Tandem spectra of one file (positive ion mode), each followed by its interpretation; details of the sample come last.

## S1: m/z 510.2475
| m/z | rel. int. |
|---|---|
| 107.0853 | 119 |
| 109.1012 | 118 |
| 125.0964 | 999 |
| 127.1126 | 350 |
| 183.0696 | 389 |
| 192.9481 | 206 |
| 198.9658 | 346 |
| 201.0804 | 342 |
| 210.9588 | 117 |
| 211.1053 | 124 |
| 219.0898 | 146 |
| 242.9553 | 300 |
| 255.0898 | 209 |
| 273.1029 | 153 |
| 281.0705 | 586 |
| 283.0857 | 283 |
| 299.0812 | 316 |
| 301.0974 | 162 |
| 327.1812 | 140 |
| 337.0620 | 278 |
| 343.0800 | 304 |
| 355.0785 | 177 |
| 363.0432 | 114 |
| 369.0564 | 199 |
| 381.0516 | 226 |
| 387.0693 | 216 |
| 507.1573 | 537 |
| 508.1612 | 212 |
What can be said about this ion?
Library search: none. No confident formula. Low-mass fragments fit 125.0964 C8H13O+, 109.1012 C8H13+, 107.0853 C8H11+. It comes off at 3.8 min.

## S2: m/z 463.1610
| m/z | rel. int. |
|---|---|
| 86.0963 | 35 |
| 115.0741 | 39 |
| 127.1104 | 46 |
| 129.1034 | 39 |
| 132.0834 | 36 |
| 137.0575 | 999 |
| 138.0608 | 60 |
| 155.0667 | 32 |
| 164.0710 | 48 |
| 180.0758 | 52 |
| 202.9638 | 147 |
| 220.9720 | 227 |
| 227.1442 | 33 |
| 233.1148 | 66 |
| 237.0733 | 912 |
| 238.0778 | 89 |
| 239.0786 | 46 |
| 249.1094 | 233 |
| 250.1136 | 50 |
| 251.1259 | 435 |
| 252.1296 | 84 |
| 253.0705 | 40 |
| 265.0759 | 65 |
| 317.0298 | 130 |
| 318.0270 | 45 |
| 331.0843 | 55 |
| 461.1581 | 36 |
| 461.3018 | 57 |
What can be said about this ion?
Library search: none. No confident formula. It comes off at 3.9 min.

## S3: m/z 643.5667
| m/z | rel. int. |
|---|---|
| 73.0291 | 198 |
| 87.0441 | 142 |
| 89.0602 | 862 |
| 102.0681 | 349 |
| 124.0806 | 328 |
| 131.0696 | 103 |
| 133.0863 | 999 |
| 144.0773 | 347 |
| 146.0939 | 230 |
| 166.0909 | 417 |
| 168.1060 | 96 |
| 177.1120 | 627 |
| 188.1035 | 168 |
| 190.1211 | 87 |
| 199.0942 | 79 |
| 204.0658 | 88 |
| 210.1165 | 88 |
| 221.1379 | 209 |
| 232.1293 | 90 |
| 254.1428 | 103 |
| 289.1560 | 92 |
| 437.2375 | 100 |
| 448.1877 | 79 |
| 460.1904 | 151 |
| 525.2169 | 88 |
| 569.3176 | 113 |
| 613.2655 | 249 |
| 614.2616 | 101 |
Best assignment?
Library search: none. No confident formula. Low-mass fragments fit 144.0773 C5H10N3O2+, 133.0863 C6H13O3+, 89.0602 C4H9O2+, 87.0441 C4H7O2+. Often a marker: 133.0863 (polyethylene glycol unit), 89.0602 (polyethylene glycol unit); isomers are possible. It comes off at 4.9 min.

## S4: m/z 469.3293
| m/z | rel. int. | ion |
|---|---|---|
| 187.0371 | 999 | C9H8NaO3+ |
| 188.0401 | 139 |  |
| 189.0433 | 48 |  |
| 469.3282 | 200 | C28H46NaO4+ (precursor) |
Which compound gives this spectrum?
Tentative composition C28H46NaO4+. Another ion of the same compound would help confirm this. It comes off at 8.2 min.

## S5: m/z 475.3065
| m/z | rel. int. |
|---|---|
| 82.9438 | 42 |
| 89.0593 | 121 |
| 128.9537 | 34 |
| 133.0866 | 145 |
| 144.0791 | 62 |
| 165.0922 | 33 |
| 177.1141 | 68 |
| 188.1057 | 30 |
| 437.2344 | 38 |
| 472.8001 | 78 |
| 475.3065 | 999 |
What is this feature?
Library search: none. No confident formula. Low-mass fragments fit 133.0866 C6H13O3+, 89.0593 C4H9O2+. Often a marker: 133.0866 (polyethylene glycol unit), 89.0593 (polyethylene glycol unit); isomers are possible. It comes off at 7.3 min.

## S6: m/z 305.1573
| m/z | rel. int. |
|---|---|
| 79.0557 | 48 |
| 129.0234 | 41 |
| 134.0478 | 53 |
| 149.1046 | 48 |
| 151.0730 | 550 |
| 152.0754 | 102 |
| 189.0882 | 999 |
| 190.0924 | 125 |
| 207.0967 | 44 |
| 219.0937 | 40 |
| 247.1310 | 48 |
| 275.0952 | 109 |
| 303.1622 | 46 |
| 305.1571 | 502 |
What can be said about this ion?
Tentatively Hexaethylene glycol, OCCOCCOCCOCCOCCOCCO (C12H26O7, [M+Na]+). Another ion of the same compound would help confirm this. It comes off at 2.1 min.

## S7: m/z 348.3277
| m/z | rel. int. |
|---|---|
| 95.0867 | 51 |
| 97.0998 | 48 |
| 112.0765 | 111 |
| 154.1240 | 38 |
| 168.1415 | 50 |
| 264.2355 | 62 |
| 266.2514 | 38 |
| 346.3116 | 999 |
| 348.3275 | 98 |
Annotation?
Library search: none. Tentative formulas, best first: C23H42NO+ (score 0.40, explains 38%). It comes off at 8.7 min.

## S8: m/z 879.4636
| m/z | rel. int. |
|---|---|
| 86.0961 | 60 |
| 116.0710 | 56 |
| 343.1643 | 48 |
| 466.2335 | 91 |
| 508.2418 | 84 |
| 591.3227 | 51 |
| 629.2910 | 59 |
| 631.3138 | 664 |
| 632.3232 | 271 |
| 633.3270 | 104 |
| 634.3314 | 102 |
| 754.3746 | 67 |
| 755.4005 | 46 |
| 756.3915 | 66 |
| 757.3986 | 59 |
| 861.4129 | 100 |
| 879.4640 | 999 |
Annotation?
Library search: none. No confident formula. Low-mass fragments fit 116.0710 C5H10NO2+, 86.0961 C5H12N+. It comes off at 4.7 min.

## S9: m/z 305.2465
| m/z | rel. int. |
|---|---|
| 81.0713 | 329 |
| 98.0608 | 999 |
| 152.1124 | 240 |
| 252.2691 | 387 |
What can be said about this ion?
Tentative composition C18H34NaO2+. Another ion of the same compound would help confirm this. Some main peaks are unassigned, so the spectrum may be mixed. It comes off at 8.3 min.

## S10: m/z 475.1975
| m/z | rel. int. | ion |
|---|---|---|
| 165.0881 | 165 | C8H14NaO2+ |
| 183.0989 | 163 | C8H16NaO3+ |
| 202.9663 | 42 |  |
| 237.1107 | 56 | C11H18NaO4+ |
| 265.1049 | 999 | C12H18NaO5+ |
| 266.1107 | 147 |  |
| 267.1112 | 31 |  |
What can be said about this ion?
Likely formula C20H36O9S ([M+Na]+, ion C20H36NaO9S+). It comes off at 5.2 min.

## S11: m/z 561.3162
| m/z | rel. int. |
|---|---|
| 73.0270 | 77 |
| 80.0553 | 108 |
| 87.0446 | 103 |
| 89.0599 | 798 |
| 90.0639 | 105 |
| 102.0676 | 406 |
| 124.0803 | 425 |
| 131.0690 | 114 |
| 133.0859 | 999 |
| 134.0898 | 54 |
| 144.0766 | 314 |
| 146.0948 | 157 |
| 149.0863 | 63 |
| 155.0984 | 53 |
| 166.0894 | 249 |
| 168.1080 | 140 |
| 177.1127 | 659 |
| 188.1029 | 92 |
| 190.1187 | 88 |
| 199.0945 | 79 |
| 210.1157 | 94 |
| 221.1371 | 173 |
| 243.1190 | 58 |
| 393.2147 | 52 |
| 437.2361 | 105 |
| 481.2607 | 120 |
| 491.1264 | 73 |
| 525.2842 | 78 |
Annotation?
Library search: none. No confident formula. Low-mass fragments fit 144.0766 C5H10N3O2+, 133.0859 C6H13O3+, 89.0599 C4H9O2+, 87.0446 C4H7O2+. Often a marker: 133.0859 (polyethylene glycol unit), 89.0599 (polyethylene glycol unit); isomers are possible. It comes off at 4.9 min.

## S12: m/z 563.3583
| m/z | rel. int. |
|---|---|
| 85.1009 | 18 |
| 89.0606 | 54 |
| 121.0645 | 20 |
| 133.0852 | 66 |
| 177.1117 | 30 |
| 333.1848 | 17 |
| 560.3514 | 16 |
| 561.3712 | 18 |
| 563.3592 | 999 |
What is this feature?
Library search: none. No confident formula. Low-mass fragments fit 121.0645 C8H9O+, 85.1009 C6H13+. It comes off at 7.3 min.

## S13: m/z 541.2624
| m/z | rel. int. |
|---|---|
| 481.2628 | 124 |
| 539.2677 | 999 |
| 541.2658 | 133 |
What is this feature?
Tentative composition C22H46KO12+. Another ion of the same compound would help confirm this. Some main peaks are unassigned, so the spectrum may be mixed. It comes off at 3.2 min.

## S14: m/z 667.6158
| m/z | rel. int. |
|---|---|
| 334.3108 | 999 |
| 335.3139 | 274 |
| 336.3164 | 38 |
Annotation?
The ion at 334.3108 would be the monomer if this is a proton-bound dimer. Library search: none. Tentative formulas, best first: C44H79N2O2+ (score 0.28, explains 48%). It comes off at 8.4 min.

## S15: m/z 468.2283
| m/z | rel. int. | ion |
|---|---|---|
| 83.0859 | 58 | C6H11+ |
| 95.0859 | 43 | C7H11+ |
| 109.1012 | 616 | C8H13+ |
| 111.1162 | 72 | C8H15+ |
| 122.0660 | 33 |  |
| 127.1120 | 999 | C8H15O+ |
| 128.1154 | 114 |  |
| 167.1045 | 33 |  |
| 221.1161 | 33 |  |
| 249.1119 | 263 | C14H17O4+ |
| 287.1401 | 57 |  |
| 345.1467 | 74 |  |
What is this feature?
Tentative composition C20H38NO9S+. Another ion of the same compound would help confirm this. It comes off at 4.4 min.

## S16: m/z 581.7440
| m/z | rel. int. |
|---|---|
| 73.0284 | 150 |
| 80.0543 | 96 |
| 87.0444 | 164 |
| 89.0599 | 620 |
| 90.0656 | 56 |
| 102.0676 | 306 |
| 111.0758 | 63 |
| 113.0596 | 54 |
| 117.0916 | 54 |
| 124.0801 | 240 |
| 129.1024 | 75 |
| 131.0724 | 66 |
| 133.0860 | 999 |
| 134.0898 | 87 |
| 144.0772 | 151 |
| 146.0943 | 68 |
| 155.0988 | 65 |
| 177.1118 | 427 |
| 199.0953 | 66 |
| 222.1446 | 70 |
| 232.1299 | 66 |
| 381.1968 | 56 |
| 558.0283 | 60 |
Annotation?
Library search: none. No confident formula. Low-mass fragments fit 144.0772 C5H10N3O2+, 133.0860 C6H13O3+, 129.1024 C6H13N2O+, 117.0916 C6H13O2+, 113.0596 C6H9O2+, 89.0599 C4H9O2+, 87.0444 C4H7O2+, 73.0284 C3H5O2+. Often a marker: 133.0860 (polyethylene glycol unit), 89.0599 (polyethylene glycol unit); isomers are possible. It comes off at 4.8 min.

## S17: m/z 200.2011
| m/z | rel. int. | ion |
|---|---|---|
| 74.0606 | 60 | C3H8NO+ loss of C9H18 |
| 86.0603 | 34 | C4H8NO+ loss of C8H18 |
| 88.0753 | 242 | C4H10NO+ loss of C8H16 |
| 91.0548 | 35 |  |
| 102.0919 | 260 | C5H12NO+ loss of C7H14 |
| 107.0867 | 25 |  |
| 114.0924 | 27 | C6H12NO+ loss of C6H14 |
| 116.1073 | 110 | C6H14NO+ loss of C6H12 |
| 130.1239 | 31 |  |
| 144.1407 | 31 |  |
| 200.2010 | 999 | C12H26NO+ (precursor) |
What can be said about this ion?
[M+H]+ of C12H25NO; probably Dodecanamide, CCCCCCCCCCCC(N)=O or a near isomer. It comes off at 6.1 min.
Ranked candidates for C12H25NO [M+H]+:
  81% Dodecanamide, CCCCCCCCCCCC(N)=O
  19% none of these

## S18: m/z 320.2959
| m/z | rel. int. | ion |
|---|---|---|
| 69.0698 | 81 | C5H9+ |
| 81.0332 | 60 | C5H5O+ |
| 84.0821 | 42 |  |
| 86.0988 | 40 |  |
| 95.0857 | 48 | C7H11+ |
| 112.0768 | 116 |  |
| 235.2029 | 39 |  |
| 292.3013 | 66 | C20H38N+ loss of CO |
| 320.2954 | 999 | C21H38NO+ (precursor) |
What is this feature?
The ion is C21H38NO+. It comes off at 8.6 min.

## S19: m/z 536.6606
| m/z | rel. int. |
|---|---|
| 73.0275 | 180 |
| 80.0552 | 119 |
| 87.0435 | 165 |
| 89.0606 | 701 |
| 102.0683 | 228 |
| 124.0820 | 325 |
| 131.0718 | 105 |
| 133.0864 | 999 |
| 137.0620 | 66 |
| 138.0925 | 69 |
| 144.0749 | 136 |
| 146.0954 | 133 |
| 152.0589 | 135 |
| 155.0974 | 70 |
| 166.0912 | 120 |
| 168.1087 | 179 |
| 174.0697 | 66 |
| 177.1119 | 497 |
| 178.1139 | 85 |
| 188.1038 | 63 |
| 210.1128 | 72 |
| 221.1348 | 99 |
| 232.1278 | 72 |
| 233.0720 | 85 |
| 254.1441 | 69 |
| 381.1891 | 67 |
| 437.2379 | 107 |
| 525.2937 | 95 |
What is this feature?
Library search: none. No confident formula. Low-mass fragments fit 133.0864 C6H13O3+. Often a marker: 133.0864 (polyethylene glycol unit); isomers are possible. It comes off at 4.9 min.

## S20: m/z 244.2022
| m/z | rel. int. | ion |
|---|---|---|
| 72.0815 | 37 |  |
| 84.0823 | 45 |  |
| 100.0759 | 111 | C5H10NO+ loss of C7H16N2O |
| 109.0394 | 95 | C5H5N2O+ loss of C7H21NO |
| 110.0711 | 51 | C5H8N3+ loss of C7H18O2 |
| 114.0928 | 137 |  |
| 126.0663 | 999 | C5H8N3O+ loss of C7H18O |
| 127.0704 | 36 |  |
| 129.1016 | 38 |  |
| 136.0740 | 43 |  |
| 168.0380 | 46 |  |
| 244.2052 | 39 |  |
What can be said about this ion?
Likely formula C12H25N3O2 ([M+H]+, ion C12H26N3O2+). A better scan would help confirm this. It comes off at 0.4 min.
Ranked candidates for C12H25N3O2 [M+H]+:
  10% CCC(=O)NCCCCNCCCNC(C)=O (in silico)
  4% CCC(=O)NCCCNCCCCNC(C)=O (in silico)
  86% none of these

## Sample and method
Sample origin: Homo sapiens
Mass spectrometer: maXis
Preparation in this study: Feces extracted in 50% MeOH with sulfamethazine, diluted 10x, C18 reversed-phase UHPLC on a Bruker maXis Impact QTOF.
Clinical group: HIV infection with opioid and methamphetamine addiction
Method: C18 RP-UHPLC, Bruker maXis Impact
Material: feces
Treatment: with buffer
Extract: 50% methanol
Project: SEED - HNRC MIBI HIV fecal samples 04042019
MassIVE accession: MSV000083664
